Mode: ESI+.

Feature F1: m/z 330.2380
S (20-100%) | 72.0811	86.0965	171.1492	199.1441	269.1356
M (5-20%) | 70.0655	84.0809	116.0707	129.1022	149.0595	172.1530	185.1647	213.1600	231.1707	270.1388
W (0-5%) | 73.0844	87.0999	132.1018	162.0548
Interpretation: Composition C16H32N3O4+; not identified further. Elutes at 2.1 min.

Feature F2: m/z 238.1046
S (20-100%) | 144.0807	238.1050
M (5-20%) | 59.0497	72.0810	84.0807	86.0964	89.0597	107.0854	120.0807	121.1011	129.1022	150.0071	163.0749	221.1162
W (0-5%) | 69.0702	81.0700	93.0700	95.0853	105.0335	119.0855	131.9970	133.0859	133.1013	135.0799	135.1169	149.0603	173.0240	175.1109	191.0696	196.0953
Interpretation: Ion C10H17NNaO4+, likely [M+Na]+ of C10H17NO4; structure open. Class: Carboxylic acids and derivatives. Another ion of the same compound would help confirm this. Elutes at 2.1 min.

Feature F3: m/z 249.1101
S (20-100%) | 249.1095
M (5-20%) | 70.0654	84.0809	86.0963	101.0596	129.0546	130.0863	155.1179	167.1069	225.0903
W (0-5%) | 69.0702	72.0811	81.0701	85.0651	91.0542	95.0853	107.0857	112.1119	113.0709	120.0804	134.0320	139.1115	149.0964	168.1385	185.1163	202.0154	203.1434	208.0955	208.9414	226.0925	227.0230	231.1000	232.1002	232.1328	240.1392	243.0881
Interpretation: Neutral losses: H2O to 231.1000. Low-mass fragments fit 86.0963 C5H12N+, 84.0809 C5H10N+, 70.0654 C4H8N+. No confident formula. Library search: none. Elutes at 2.1 min.

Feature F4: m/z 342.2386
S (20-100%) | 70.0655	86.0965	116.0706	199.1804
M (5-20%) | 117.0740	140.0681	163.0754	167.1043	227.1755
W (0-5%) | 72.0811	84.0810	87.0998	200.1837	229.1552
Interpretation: [M+H]+ of C17H31N3O4; a weak lead is Ile-Ile-Pro, CCC(C)C(N)C(=O)NC(C(=O)N1CCCC1C(=O)O)C(C)CC or something close to it. Elutes at 2.1 min.
Chance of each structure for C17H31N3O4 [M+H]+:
- 0.25 Ile-Ile-Pro, CCC(C)C(N)C(=O)NC(C(=O)N1CCCC1C(=O)O)C(C)CC
- 0.08 Ile-Leu-Pro, CCC(C)C(N)C(=O)NC(CC(C)C)C(=O)N1CCCC1C(=O)O
- 0.05 Leu-Ile-Pro, CCC(C)C(NC(=O)C(N)CC(C)C)C(=O)N1CCCC1C(=O)O
- 0.05 Leu-Leu-Pro, CC(C)CC(N)C(=O)NC(CC(C)C)C(=O)N1CCCC1C(=O)O
- 0.57 none of these

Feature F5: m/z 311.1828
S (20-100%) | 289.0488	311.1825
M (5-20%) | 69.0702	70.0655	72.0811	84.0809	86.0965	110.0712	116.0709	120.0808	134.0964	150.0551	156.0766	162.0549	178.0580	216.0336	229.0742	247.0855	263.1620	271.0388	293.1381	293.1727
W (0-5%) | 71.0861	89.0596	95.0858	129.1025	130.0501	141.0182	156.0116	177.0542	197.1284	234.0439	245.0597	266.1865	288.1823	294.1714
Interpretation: Neutral losses: H2O to 293.1727. Low-mass fragments fit 120.0808 C8H10N+, 86.0965 C5H12N+, 70.0655 C4H8N+. No confident formula. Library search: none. Elutes at 2.2 min.

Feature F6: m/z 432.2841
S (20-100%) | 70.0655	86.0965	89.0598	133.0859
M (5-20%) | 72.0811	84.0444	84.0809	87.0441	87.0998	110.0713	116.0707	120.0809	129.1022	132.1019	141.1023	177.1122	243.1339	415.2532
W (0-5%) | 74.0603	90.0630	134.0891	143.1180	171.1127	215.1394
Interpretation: Low-mass fragments fit 89.0598 C4H9O2+, 86.0965 C5H12N+, 70.0655 C4H8N+. No confident formula. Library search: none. Elutes at 2.1 min.

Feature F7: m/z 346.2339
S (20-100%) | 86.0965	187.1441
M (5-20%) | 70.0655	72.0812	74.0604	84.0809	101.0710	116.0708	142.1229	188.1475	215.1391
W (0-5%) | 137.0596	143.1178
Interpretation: [M+H]+ of C16H31N3O5; a weak lead is Thr-Leu-Ile, CCC(C)C(NC(=O)C(CC(C)C)NC(=O)C(N)C(C)O)C(=O)O or something close to it. Elutes at 2.1 min.
Chance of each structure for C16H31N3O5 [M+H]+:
- 0.13 Thr-Ile-Ile, CCC(C)C(NC(=O)C(NC(=O)C(N)C(C)O)C(C)CC)C(=O)O
- 0.07 Thr-Ile-Leu, CCC(C)C(NC(=O)C(N)C(C)O)C(=O)NC(CC(C)C)C(=O)O
- 0.05 Thr-Leu-Ile, CCC(C)C(NC(=O)C(CC(C)C)NC(=O)C(N)C(C)O)C(=O)O
- 0.75 none of these

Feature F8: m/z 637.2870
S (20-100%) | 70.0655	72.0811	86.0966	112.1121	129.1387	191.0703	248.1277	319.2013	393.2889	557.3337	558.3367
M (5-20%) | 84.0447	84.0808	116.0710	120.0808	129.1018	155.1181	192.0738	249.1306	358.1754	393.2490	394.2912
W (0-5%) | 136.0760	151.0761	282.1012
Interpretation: Neutral losses: SO3 to 557.3337. Low-mass fragments fit 129.1387 C7H17N2+, 112.1121 C7H14N+, 86.0966 C5H12N+. No confident formula. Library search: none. Elutes at 2.1 min.

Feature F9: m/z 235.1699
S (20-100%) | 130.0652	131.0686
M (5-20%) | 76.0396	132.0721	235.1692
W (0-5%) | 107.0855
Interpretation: Composition C15H23O2+; not identified further. This scan alone may not settle the call. Much of the strong signal is not assigned to this ion. Elutes at 2.2 min.

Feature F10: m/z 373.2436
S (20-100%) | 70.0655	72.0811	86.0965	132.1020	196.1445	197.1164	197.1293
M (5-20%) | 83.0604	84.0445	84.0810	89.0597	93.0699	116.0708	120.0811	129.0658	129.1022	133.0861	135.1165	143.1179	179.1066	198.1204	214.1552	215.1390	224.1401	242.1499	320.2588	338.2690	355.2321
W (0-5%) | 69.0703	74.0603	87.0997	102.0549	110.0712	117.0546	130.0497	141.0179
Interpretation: Neutral losses: H2O to 355.2321. [M+H]+ of C17H32N4O5; a weak lead is Gln-Leu-Ile, CCC(C)C(NC(=O)C(CC(C)C)NC(=O)C(N)CCC(N)=O)C(=O)O or something close to it. Elutes at 2.1 min.
Chance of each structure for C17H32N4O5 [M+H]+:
- 0.08 Gln-Ile-Leu, CCC(C)C(NC(=O)C(N)CCC(N)=O)C(=O)NC(CC(C)C)C(=O)O
- 0.05 Gln-Leu-Ile, CCC(C)C(NC(=O)C(CC(C)C)NC(=O)C(N)CCC(N)=O)C(=O)O
- 0.05 Gln-Leu-Leu, CC(C)CC(NC(=O)C(CC(C)C)NC(=O)C(N)CCC(N)=O)C(=O)O
- 0.82 none of these

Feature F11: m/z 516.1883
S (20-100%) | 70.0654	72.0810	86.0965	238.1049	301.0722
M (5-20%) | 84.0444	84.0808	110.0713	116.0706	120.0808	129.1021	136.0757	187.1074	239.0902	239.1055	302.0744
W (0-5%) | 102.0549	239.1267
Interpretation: Low-mass fragments fit 86.0965 C5H12N+, 72.0810 C4H10N+, 70.0654 C4H8N+. No confident formula. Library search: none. Elutes at 2.1 min.

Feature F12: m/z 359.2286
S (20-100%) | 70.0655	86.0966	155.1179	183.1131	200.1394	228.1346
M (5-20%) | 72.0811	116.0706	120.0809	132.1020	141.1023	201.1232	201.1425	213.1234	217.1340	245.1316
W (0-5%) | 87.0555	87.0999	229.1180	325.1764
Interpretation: [M+H]+ of C16H30N4O5; a weak lead is Asn-Leu-Ile, CCC(C)C(NC(=O)C(CC(C)C)NC(=O)C(N)CC(N)=O)C(=O)O or something close to it. Elutes at 2.2 min.

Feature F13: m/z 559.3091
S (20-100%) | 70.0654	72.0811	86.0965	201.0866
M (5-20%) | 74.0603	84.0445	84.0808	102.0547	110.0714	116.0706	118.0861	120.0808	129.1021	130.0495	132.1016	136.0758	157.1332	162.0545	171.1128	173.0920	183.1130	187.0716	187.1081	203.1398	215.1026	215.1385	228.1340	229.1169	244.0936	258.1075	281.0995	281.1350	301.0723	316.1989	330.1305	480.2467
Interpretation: Ion C24H43N6O9+, likely [M+H]+ of C24H42N6O9; structure open. This scan alone may not settle the call. Elutes at 2.1 min.

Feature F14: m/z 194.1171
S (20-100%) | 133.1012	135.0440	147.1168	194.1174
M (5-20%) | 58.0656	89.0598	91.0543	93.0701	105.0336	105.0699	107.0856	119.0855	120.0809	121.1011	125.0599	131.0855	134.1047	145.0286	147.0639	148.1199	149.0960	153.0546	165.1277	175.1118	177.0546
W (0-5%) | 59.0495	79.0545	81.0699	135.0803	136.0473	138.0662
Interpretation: Neutral losses: C3H9N to 135.0440. Ion C11H16NO2+, likely [M+H]+ of C11H15NO2; structure open. Elutes at 2.1 min.

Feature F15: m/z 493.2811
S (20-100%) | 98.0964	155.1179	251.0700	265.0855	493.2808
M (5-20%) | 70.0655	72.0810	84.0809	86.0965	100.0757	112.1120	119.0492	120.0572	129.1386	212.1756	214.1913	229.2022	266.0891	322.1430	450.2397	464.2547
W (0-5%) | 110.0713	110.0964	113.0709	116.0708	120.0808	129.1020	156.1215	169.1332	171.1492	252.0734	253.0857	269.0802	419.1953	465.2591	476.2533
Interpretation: [M+H]+ of C28H36N4O4; a weak lead is O=C1C2c3cc(ccc3OC2c2ccc(O)cc2)C2CC(O)=NCCCN1CCCCNCCCN2 or something close to it. Elutes at 2.1 min.
Chance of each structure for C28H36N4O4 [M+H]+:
- 0.35 O=C1C2c3cc(ccc3OC2c2ccc(O)cc2)C2CC(O)=NCCCN1CCCCNCCCN2
- 0.12 O=C1CC2NCCCNCCCCN(CCCN1)C(=O)C=Cc1ccc(O)c(c1)Oc1ccc2cc1
- 0.11 O=C1CC2NCCCNCCCCN(CCCN1)C(=O)C1c3c(cccc32)OC1c1ccc(O)cc1
- 0.06 O=C1CC2NCCCCNCCCN(CCCN1)C(=O)C1c3cc2ccc3OC1c1ccc(O)cc1
- 0.36 none of these

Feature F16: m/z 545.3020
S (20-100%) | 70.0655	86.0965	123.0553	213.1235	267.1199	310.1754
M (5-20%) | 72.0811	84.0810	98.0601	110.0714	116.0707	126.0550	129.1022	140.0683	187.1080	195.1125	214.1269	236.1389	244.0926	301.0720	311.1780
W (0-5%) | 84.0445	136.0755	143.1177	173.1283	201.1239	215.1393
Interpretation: Ion formula probably C24H42N5O9+. What was isolated is the M+1 isotope of that ion. Elutes at 2.1 min.

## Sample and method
Sample origin: Mus musculus
Mass spectrometer: Q Exactive
Strain: C57BL/6N
Material: feces
Method: C18 UHPLC, Q Exactive, positive mode
Project: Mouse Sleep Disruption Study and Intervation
Tags: Sleep Disruption
MassIVE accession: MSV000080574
